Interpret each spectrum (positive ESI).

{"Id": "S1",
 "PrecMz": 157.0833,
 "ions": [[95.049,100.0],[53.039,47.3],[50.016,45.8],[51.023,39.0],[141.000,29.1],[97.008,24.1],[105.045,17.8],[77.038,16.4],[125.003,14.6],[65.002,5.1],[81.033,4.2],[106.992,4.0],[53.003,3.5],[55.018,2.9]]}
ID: Tentative composition C6H14NaO3+. The call may need more than this one scan. Retention time: 6.9 min.

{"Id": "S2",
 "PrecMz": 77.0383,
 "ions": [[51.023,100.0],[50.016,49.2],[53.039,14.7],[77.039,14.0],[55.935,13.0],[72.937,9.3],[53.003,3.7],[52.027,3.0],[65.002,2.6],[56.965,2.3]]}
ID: Tentative composition C6H5+. Estimated probability 0.67. Retention time: 6.8 min.
Ranked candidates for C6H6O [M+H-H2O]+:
- 40% Phenol, Oc1ccccc1
- 60% none of these
Peak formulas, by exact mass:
- 77.039 = C6H5+ precursor
- 51.023 = C4H3+ (C2H2 lost)
- 50.016 = C4H2+•

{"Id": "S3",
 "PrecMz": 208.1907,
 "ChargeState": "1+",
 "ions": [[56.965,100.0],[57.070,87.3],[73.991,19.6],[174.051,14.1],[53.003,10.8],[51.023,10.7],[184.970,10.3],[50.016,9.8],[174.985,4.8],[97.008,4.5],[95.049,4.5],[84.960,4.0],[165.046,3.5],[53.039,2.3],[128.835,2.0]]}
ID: No formula scored well. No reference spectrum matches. Retention time: 6.8 min.

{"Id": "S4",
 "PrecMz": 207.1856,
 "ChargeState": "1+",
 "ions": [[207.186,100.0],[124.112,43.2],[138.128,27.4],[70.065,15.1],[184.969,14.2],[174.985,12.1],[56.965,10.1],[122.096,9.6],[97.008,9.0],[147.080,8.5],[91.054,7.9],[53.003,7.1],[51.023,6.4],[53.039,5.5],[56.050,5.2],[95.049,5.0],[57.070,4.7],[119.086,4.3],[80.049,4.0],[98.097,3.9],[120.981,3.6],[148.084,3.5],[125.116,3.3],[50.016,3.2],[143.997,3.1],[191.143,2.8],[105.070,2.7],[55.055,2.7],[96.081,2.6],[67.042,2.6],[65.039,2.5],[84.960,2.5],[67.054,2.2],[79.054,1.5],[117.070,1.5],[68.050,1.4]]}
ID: Small ions: 138.128 C9H16N+, 124.112 C8H14N+, 122.096 C8H12N+, 119.086 C9H11+, 105.070 C8H9+, 98.097 C6H12N+, 96.081 C6H10N+, 91.054 C7H7+, 80.049 C5H6N+, 70.065 C4H8N+, 67.054 C5H7+, 65.039 C5H5+, 57.070 C4H9+, 56.050 C3H6N+, 55.055 C4H7+, 53.039 C4H5+, 51.023 C4H3+. Often a marker: 91.054 (benzyl or tropylium), 70.065 (proline immonium); isomers are possible. Tentative formulas, best first: C13H23N2+, score 0.23. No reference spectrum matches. Retention time: 6.9 min.

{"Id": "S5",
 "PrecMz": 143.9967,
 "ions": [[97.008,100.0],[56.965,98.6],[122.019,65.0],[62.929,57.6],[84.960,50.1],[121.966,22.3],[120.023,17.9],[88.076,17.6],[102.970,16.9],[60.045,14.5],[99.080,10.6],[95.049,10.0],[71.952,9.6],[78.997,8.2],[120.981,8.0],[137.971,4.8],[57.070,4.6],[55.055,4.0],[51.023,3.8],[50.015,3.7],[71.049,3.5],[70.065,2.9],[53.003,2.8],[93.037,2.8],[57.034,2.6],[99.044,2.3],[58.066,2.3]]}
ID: Reads as inorganic or metal-containing ion. A better scan would help confirm this. Estimated probability 0.78. Retention time: 6.8 min.

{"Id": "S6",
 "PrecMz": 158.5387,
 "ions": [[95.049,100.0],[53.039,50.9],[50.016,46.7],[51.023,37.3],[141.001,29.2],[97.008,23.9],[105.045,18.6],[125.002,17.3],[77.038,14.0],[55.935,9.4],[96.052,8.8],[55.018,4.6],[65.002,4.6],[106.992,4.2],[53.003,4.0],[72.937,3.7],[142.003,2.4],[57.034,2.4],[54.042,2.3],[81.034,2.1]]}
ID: No formula scored well. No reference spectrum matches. Retention time: 6.9 min.

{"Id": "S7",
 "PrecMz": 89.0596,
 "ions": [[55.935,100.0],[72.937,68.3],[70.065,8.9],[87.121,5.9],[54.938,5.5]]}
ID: C4H9O2+; most likely C4H8O2 as [M+H]+. No structure assigned. Some main peaks are unassigned, so the spectrum may be mixed. Retention time: 6.8 min.

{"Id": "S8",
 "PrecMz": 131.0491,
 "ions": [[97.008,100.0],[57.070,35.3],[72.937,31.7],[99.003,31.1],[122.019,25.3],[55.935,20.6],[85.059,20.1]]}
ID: Tentative composition C9H7O+. Retention time: 6.8 min.

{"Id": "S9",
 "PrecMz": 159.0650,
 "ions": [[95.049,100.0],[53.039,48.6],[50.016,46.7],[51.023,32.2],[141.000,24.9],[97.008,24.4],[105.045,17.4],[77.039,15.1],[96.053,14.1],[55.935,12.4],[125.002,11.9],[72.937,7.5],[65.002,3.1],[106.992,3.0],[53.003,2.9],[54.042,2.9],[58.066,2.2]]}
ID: C7H11O4+; most likely C7H10O4 as [M+H]+. No structure assigned. Estimated probability 0.90. Retention time: 6.9 min.
Peak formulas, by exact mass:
- 95.049 = C6H7O+ (CH2O2 + H2O lost)
- 77.039 = C6H5+ (CH6O4 lost)
- 53.039 = C4H5+
- 51.023 = C4H3+
- 50.016 = C4H2+•

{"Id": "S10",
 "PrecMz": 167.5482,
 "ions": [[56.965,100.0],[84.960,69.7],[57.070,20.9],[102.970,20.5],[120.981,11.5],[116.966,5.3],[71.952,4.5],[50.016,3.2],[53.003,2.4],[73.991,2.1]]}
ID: Reads as inorganic or metal-containing ion. Estimated probability 0.80. Retention time: 6.9 min.

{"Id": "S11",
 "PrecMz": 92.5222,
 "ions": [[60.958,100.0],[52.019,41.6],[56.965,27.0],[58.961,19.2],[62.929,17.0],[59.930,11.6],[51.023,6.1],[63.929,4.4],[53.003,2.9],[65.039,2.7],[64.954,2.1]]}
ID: No formula scored well. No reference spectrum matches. Retention time: 6.8 min.

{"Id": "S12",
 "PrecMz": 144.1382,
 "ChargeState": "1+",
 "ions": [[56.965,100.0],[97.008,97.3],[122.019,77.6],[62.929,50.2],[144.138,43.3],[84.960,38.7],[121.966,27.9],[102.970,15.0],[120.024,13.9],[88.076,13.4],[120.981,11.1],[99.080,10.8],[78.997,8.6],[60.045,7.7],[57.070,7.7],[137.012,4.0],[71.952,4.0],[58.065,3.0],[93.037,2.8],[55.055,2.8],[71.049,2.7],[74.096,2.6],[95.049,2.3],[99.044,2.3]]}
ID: Ion formula C8H18NO+; adduct and structure open. A better scan would help confirm this. Some main peaks are unassigned, so the spectrum may be mixed. Retention time: 6.8 min.

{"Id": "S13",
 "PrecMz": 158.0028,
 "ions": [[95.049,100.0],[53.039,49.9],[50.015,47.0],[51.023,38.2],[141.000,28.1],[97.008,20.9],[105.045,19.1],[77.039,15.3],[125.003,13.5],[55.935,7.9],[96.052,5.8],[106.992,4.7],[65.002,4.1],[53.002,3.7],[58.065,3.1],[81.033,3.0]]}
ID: No formula scored well. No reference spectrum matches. Retention time: 6.8 min.

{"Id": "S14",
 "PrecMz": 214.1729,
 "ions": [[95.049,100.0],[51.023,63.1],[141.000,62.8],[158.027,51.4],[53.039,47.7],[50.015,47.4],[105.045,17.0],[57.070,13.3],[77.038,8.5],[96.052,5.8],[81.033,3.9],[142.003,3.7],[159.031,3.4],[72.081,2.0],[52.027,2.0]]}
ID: No formula scored well. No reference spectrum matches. Retention time: 6.9 min.

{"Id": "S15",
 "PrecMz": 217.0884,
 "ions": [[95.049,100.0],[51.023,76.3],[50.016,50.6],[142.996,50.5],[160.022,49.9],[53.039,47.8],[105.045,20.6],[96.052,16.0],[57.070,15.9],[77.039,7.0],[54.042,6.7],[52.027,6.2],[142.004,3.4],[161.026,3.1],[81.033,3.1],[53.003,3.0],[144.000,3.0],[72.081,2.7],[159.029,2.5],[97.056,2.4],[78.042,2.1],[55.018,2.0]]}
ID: Small ions: 95.049 C6H7O+, 57.070 C4H9+, 53.039 C4H5+, 51.023 C4H3+. Tentative formulas, best first: C10H17O3S+, score 0.13. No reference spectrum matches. Retention time: 6.9 min.

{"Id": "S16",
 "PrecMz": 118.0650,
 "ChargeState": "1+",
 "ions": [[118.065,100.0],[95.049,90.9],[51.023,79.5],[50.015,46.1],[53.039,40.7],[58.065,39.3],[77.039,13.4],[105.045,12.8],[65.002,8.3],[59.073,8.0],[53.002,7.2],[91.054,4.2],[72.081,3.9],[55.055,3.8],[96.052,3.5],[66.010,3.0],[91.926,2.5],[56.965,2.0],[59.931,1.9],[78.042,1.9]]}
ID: Ion formula C8H8N+; adduct and structure open. Estimated probability 0.99. Retention time: 6.9 min.
Peak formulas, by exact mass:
- 118.065 = C8H8N+ precursor
- 91.054 = C7H7+ (HCN lost)
- 77.039 = C6H5+ (C2H3N lost)
- 53.039 = C4H5+ (C4H3N lost)
- 51.023 = C4H3+ (C4H5N lost)
- 50.015 = C4H2+•

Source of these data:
Organism: Homo sapiens
Instrument: Q Exactive
Study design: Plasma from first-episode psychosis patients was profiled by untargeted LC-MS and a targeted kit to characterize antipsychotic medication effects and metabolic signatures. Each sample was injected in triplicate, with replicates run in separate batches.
Clinical group: first episode psychosis
Material: plasma
Dataset: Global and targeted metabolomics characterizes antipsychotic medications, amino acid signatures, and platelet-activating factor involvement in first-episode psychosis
